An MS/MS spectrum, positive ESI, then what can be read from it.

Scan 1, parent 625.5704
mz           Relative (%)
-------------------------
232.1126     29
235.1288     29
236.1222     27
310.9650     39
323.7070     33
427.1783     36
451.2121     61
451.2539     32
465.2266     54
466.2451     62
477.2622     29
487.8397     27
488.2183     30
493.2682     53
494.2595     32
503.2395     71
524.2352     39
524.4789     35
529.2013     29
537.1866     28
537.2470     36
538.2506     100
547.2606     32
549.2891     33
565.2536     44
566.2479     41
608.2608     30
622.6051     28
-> Best ion formula, uncertain: C39H75O5+. The selected precursor is its M+2 isotope peak. Retention time: 498 s.

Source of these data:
Species: Cyanobacteria
Acquired on: maXis
Preparation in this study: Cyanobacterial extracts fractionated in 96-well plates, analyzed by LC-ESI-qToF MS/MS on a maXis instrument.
Method: LC-ESI-qToF MS/MS, maXis
Study: Cyanobacteria
